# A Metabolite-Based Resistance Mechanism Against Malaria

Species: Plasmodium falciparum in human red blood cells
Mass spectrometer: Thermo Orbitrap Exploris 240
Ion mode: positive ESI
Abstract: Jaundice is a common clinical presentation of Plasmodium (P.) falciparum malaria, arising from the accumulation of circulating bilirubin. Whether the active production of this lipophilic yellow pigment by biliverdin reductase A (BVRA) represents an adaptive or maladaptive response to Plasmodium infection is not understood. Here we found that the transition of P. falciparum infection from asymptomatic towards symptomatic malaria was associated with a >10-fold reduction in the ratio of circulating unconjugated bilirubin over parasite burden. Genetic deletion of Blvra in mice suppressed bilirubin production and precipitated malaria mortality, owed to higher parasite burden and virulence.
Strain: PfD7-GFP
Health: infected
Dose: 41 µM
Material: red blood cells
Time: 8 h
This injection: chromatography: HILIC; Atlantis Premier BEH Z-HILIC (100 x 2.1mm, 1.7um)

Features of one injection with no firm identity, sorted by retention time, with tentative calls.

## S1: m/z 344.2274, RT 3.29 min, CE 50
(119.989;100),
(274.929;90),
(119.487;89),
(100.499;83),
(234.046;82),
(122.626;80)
Tentative composition C14H34NO8+. This scan alone may not settle the call. Some main peaks are unassigned, so the spectrum may be mixed.

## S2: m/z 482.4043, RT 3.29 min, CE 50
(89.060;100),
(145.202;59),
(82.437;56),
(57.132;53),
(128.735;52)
Composition C25H56NO7+; not identified further. This scan alone may not settle the call. Some main peaks are unassigned, so the spectrum may be mixed.

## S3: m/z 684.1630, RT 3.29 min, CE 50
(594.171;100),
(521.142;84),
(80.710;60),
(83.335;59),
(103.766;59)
Likely siloxane background ion. This scan alone may not settle the call. Confidence 0.93.

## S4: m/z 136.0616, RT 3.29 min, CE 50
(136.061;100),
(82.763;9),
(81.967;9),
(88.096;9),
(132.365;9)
Composition C5H6N5+; not identified further. This scan alone may not settle the call.

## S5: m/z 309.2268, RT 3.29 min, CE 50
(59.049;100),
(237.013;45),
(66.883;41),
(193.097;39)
Tentative composition C15H33O6+. This scan alone may not settle the call. Some main peaks are unassigned, so the spectrum may be mixed.

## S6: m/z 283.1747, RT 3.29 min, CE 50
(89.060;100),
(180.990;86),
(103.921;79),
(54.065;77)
[M+H]+ of C12H26O7; a weak lead is Hexaethylene glycol, OCCOCCOCCOCCOCCOCCO or something close to it. Some main peaks are unassigned, so the spectrum may be mixed.

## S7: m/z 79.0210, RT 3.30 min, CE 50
(79.021;100) = C2H7OS+ precursor,
(63.998;23),
(61.011;10) = C2H5S+ (H2O lost),
(42.034;3),
(62.018;3),
(62.990;1) = CH3OS+ (CH4 lost)
[M+H]+ of C2H6OS, probably Dimethyl sulfoxide, C[S+](C)[O-]. Confidence 0.77.
Possible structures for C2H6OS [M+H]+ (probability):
  Dimethyl sulfoxide, C[S+](C)[O-] 0.77
  not listed 0.23

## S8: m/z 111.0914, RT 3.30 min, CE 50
(111.092;100) = C6H11N2+ precursor,
(70.065;16) = C4H8N+ (C2H3N lost),
(51.335;2)
Composition C6H11N2+; not identified further. This scan alone may not settle the call. Confidence 0.98.
